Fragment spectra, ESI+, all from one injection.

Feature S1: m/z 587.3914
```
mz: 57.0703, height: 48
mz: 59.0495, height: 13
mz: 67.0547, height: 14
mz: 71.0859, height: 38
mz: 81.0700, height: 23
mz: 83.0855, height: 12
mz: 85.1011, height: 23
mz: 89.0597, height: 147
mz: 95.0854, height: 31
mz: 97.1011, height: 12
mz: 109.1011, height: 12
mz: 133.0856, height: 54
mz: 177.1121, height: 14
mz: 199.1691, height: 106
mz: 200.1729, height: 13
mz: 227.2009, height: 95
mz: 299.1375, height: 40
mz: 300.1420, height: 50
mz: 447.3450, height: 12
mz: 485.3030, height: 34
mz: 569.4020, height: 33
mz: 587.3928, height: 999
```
Ion formula probably C33H56NaO7+. This spectrum alone may not be enough to confirm it. (p = 0.51). Observed at 8.7 min.
Annotated peaks: 57.0703 C4H9+; 59.0495 C3H7O+; 67.0547 C5H7+; 71.0859 C5H11+; 81.0700 C6H9+; 83.0855 C6H11+; 85.1011 C6H13+; 95.0854 C7H11+; 97.1011 C7H13+; 109.1011 C8H13+; 199.1691 C12H23O2+; 227.2009 C14H27O2+; 587.3928 C33H56NaO7+ (precursor)

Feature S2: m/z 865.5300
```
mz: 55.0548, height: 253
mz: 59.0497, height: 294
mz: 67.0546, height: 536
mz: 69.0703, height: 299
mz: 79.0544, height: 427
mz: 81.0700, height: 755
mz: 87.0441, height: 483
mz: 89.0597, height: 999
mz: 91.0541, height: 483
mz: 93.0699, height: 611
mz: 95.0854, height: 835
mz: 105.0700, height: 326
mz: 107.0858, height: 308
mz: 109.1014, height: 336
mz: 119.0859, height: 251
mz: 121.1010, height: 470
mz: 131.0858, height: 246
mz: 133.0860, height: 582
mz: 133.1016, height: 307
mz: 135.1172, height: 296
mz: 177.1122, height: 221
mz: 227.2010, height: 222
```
Fragments with one fitting formula: 135.1172 C10H15+, 131.0858 C10H11+, 121.1010 C9H13+, 119.0859 C9H11+, 109.1014 C8H13+, 107.0858 C8H11+, 105.0700 C8H9+, 95.0854 C7H11+, 93.0699 C7H9+, 91.0541 C7H7+, 89.0597 C4H9O2+, 87.0441 C4H7O2+, 81.0700 C6H9+, 79.0544 C6H7+, 69.0703 C5H9+, 67.0546 C5H7+, 59.0497 C3H7O+, 55.0548 C4H7+. Commonly read as 91.0541 (benzyl or tropylium), 89.0597 (polyethylene glycol unit), though other structures fit. Formula: undetermined. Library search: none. Observed at 8.7 min.

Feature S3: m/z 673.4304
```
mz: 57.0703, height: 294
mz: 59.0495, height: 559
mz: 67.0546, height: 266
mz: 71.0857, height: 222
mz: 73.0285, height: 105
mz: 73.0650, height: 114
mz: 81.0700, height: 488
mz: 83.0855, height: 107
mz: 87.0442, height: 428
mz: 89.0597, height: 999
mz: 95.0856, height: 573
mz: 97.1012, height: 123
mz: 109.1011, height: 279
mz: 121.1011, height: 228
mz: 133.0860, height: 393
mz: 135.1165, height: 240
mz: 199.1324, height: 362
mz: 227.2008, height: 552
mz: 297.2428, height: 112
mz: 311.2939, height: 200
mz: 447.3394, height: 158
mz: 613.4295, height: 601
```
Formula candidates: C39H61O9+, score 0.76. The first would be C39H60O9 as [M+H]+. If C39H61O9+: fragment formulas: 311.2939 C20H39O2+, 297.2428 C18H33O3+, 227.2008 C14H27O2+, 199.1324 C11H19O3+, 135.1165 C10H15+, 121.1011 C9H13+, 109.1011 C8H13+, 97.1012 C7H13+, 95.0856 C7H11+, 87.0442 C4H7O2+, 83.0855 C6H11+, 81.0700 C6H9+, 73.0650 C4H9O+, 73.0285 C3H5O2+, 71.0857 C5H11+, 67.0546 C5H7+, 59.0495 C3H7O+, 57.0703 C4H9+. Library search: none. Observed at 8.7 min.

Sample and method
Sample origin: Homo sapiens
Mass spectrometer: Q Exactive
Study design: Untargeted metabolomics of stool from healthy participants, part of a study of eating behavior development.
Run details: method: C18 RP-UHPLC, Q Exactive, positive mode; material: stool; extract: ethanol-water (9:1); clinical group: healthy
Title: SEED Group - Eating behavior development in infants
